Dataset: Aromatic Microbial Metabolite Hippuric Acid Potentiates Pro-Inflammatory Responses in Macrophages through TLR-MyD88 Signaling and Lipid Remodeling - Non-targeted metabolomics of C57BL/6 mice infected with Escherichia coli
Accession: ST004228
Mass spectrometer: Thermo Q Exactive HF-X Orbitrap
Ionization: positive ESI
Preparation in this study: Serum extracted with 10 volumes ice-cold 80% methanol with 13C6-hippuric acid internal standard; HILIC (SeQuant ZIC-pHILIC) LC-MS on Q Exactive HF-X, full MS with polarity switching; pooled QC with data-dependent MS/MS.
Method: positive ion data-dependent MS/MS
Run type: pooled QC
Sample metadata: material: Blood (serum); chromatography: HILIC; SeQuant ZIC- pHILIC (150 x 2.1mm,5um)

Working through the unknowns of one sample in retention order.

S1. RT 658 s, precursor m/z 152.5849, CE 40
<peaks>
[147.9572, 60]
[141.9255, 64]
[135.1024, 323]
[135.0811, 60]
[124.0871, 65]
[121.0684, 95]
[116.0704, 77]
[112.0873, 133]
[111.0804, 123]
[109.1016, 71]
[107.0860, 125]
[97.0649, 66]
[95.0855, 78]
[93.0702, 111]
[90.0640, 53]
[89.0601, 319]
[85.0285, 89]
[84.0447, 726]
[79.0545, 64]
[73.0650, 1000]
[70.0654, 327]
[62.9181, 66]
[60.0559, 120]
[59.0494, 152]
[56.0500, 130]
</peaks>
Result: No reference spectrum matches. No formula scored well. The spectrum may be mixed.

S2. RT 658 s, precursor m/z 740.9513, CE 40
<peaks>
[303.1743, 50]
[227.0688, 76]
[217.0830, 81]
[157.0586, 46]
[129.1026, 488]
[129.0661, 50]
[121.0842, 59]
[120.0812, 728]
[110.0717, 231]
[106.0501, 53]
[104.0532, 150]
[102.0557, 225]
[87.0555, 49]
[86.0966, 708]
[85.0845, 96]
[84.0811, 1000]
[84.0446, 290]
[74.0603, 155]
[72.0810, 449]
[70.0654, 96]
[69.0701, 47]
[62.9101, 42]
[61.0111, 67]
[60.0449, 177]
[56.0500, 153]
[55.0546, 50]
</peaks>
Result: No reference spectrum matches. No formula scored well. Small ions: 129.1026 C6H13N2O+, 120.0812 C8H10N+, 110.0717 C5H8N3+, 102.0557 C4H8NO2+, 86.0966 C5H12N+, 84.0811 C5H10N+, 84.0446 C4H6NO+, 72.0810 C4H10N+. The spectrum may be mixed.

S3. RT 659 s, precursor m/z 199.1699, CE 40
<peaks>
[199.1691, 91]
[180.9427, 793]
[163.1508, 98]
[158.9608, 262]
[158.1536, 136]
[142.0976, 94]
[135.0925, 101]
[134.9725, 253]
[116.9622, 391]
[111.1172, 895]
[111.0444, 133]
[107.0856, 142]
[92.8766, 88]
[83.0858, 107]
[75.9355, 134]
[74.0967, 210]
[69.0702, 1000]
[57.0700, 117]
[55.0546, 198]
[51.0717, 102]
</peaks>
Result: Fragment formulas: 111.1172 C8H15+, 107.0856 C8H11+, 69.0702 C5H9+, 55.0546 C4H7+. Composition C12H23O2+; not identified further. The spectrum may be mixed.

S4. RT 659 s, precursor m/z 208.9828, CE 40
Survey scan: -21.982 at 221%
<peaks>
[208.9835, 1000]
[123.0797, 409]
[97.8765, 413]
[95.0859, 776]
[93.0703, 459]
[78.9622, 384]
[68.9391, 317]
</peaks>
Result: Composition C3H7NaO7P+; not identified further. Another ion of the same compound would help confirm this.

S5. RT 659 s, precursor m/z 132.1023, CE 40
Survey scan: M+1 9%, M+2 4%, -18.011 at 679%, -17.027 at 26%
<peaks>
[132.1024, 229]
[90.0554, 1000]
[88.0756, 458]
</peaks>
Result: Composition C6H14NO2+; not identified further. A better scan would help confirm this.

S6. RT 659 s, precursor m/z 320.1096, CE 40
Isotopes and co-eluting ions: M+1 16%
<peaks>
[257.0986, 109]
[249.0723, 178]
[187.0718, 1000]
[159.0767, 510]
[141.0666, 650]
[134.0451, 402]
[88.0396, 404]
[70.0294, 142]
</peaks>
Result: Likely Ala-Asp-Asp, CC(N)C(=O)NC(CC(=O)O)C(=O)NC(CC(=O)O)C(=O)O or a close isomer (C11H17N3O8, [M+H]+).
Structure candidates for C11H17N3O8 [M+H]+, most likely first: Ala-Asp-Asp, CC(N)C(=O)NC(CC(=O)O)C(=O)NC(CC(=O)O)C(=O)O, p=72%; other, p=28%

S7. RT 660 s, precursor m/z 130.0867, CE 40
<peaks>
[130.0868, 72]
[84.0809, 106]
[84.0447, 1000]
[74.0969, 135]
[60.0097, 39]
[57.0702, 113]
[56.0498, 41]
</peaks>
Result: Peaks explained: 84.0809 C5H10N+, 84.0447 C4H6NO+, 74.0969 C4H12N+, 57.0702 C4H9+, 56.0498 C3H6N+. Likely formula C6H11NO2 ([M+H]+, ion C6H12NO2+). The spectrum may be mixed.
Structure candidates for C6H11NO2 [M+H]+, most likely first: Pipecolic acid, O=C(O)C1CCCCN1, p=20%; cycloleucine, NC1(C(=O)O)CCCC1, p=4%; 2-imino-3-methylpentanoic acid, CCC(C)C(=N)C(=O)O, p=4%; N-(2-methylpropyl)-2-oxoacetamide, CC(C)CNC(=O)C=O, p=3%; other, p=69%

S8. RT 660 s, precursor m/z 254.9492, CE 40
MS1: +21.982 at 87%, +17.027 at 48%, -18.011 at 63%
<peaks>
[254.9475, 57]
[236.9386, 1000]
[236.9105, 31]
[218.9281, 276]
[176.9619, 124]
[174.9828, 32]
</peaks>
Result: Reads as inorganic or metal-containing ion.

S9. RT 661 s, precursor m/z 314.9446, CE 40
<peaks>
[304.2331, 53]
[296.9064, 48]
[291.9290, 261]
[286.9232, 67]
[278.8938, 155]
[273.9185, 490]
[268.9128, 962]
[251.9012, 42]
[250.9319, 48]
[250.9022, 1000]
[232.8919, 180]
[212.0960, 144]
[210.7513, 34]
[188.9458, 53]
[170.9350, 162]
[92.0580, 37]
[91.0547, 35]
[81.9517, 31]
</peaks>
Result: Reads as inorganic or metal-containing ion.

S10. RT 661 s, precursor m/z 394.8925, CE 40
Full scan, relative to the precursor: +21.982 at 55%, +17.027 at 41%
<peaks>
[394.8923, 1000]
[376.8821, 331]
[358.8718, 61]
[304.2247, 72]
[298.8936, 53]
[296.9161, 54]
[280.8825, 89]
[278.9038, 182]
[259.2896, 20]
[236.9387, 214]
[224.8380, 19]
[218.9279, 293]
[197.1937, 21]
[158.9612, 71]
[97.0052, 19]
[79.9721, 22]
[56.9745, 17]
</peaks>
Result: Reads as inorganic or metal-containing ion.

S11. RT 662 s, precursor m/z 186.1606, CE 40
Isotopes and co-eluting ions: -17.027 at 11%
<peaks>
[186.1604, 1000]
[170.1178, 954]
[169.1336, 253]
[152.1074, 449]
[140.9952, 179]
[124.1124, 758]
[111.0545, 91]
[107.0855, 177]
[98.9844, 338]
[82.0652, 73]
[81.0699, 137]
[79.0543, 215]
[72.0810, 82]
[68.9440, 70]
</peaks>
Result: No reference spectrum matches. No formula scored well. Neutral losses: NH3 to 169.1336. Small ions: 169.1336 C9H17N2O+, 124.1124 C8H14N+, 82.0652 C5H8N+, 81.0699 C6H9+, 72.0810 C4H10N+.

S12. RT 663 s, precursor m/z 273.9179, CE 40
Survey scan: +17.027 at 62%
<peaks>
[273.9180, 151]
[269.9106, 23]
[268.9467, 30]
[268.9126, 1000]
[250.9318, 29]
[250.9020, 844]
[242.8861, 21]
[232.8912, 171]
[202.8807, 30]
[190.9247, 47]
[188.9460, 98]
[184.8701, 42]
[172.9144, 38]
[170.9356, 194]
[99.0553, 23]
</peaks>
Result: Reads as inorganic or metal-containing ion.

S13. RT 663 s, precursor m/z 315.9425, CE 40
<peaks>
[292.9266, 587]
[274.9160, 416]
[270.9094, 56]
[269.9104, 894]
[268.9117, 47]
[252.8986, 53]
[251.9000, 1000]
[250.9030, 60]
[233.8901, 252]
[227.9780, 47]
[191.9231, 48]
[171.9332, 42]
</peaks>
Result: Reads as inorganic or metal-containing ion.

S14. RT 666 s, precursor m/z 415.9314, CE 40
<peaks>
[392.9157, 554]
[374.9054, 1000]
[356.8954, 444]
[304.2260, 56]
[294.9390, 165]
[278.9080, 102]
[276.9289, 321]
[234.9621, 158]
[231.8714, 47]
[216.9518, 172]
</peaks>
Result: Reads as inorganic or metal-containing ion.

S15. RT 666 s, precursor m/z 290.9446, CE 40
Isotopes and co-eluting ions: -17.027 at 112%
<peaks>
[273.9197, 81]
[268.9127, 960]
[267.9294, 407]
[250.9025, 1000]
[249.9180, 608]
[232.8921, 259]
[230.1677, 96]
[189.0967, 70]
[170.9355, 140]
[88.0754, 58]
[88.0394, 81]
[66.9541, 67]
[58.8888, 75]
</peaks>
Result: Reads as inorganic or metal-containing ion.

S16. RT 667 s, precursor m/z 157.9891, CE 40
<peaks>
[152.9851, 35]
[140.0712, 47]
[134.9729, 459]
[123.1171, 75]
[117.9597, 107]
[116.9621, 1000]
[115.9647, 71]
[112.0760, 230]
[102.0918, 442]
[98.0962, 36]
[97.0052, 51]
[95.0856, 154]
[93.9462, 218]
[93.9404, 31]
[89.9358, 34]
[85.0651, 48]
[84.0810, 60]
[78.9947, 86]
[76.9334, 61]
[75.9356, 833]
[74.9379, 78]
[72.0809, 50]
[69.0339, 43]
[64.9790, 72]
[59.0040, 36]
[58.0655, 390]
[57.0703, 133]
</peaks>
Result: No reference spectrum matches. No formula scored well. The spectrum may be mixed.

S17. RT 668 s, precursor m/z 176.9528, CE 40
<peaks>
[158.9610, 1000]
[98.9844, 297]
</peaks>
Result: Reads as inorganic or metal-containing ion. The spectrum may be mixed.

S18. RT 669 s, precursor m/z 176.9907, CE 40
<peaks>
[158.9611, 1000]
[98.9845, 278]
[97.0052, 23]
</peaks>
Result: Reads as inorganic or metal-containing ion. The spectrum may be mixed.

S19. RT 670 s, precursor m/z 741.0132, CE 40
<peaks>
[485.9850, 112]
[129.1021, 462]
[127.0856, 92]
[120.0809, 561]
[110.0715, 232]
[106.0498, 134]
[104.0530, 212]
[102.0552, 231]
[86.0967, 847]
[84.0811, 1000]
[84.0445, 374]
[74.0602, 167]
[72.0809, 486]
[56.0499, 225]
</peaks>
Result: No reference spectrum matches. No formula scored well. Small ions: 129.1021 C6H13N2O+, 120.0809 C8H10N+, 110.0715 C5H8N3+, 102.0552 C4H8NO2+, 86.0967 C5H12N+, 84.0811 C5H10N+, 84.0445 C4H6NO+, 72.0809 C4H10N+.
